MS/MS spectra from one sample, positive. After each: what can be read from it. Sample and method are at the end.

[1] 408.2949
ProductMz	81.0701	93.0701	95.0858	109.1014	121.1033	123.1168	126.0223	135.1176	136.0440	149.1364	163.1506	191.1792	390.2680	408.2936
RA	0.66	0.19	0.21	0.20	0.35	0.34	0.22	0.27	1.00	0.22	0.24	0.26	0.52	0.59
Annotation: Ion C24H42NO2S+, likely [M+H]+ of C24H41NO2S; structure open. Class: Prenol lipids. A better scan would help confirm this. (p = 0.90). Observed at 8.2 min.
Peaks: 81.0701 = C6H9+; 93.0701 = C7H9+; 95.0858 = C7H11+; 109.1014 = C8H13+; 123.1168 = C9H15+; 135.1176 = C10H15+; 136.0440 = C4H10NO2S+; 191.1792 = C14H23+; 408.2936 = C24H42NO2S+ (precursor)
Chance of each structure for C24H41NO2S [M+H]+: COC(=O)C(N)CSCC=C(C)CCC=C(C)CCC=C(C)CCC=C(C)C 0.26; COC(=O)C(CS)NCC=C(C)CCC=C(C)CCC=C(C)CCC=C(C)C 0.04; COC(=O)C(N)CSC(C=C(C)CCC=C(C)C)CC=C(C)CCC=C(C)C 0.03; other 0.67

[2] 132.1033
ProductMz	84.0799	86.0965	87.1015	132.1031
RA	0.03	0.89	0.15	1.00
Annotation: Tentatively Leucine, CC(C)CC(N)C(=O)O or a related isomer (C6H13NO2, [M+H]+). (p = 0.60). Observed at 8.2 min.
Peaks: 86.0965 = C5H12N+; 132.1031 = C6H14NO2+ (precursor)
Chance of each structure for C6H13NO2 [M+H]+: Leucine, CC(C)CC(N)C(=O)O 0.60; Isoleucine, CCC(C)C(N)C(=O)O 0.09; other 0.31

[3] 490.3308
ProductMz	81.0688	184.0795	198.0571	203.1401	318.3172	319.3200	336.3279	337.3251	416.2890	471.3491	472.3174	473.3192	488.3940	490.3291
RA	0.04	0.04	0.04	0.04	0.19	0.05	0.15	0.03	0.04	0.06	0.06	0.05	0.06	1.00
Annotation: Tentative composition C25H49NO6P+. A better scan would help confirm this. Observed at 8.2 min.

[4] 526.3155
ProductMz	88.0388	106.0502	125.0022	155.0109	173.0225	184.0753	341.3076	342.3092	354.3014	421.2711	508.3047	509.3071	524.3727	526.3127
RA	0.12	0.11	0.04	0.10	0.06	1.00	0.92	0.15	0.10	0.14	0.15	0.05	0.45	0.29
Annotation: Tentatively the lipid LPS 18:0 (C24H48NO9P, [M+H]+). (p = 0.56). Observed at 8.2 min.
Peaks: 88.0388 = C3H6NO2+; 106.0502 = C3H8NO3+; 155.0109 = C3H8O5P+; 173.0225 = C3H10O6P+; 341.3076 = C21H41O3+; 354.3014 = C21H40NO3+; 421.2711 = C21H42O6P+; 508.3047 = C24H47NO8P+; 526.3127 = C24H49NO9P+ (precursor)

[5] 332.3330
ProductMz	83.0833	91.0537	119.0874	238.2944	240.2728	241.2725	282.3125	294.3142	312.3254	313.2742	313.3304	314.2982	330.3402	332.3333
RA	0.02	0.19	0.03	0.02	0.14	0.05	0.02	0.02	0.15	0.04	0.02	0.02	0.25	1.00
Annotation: Composition C23H42N+; not identified further. A better scan would help confirm this. Observed at 8.3 min.

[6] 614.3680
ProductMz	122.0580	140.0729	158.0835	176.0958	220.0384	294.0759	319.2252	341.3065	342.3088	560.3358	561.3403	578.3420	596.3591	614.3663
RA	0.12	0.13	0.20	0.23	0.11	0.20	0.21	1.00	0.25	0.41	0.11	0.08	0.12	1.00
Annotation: Precursor loses H2O to 596.3591, 3 H2O to 560.3358. No formula scored well. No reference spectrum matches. Observed at 8.3 min.

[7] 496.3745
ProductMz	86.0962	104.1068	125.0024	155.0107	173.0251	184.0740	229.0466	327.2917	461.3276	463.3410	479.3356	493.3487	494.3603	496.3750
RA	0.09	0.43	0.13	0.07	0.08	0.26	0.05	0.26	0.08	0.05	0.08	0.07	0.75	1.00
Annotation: Tentative composition C25H55NO6P+. A better scan would help confirm this. (p = 0.82). Observed at 8.3 min.
Peaks: 86.0962 = C5H12N+; 104.1068 = C5H14NO+; 155.0107 = C3H8O5P+; 184.0740 = C5H15NO4P+; 327.2917 = C20H39O3+; 496.3750 = C25H55NO6P+ (precursor)

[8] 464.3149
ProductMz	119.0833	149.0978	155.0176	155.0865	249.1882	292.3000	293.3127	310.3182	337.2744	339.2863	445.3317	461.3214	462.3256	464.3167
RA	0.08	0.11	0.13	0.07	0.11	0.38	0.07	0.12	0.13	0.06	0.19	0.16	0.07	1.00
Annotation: Composition C23H47NO6P+; not identified further. A better scan would help confirm this. Observed at 8.3 min.

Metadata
Source: Mus musculus
Mass spectrometer: maXis
Preparation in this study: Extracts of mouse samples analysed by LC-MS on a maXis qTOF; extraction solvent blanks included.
Sample: model: MUP-uPA; genotype: Cd8a knockout
Dataset: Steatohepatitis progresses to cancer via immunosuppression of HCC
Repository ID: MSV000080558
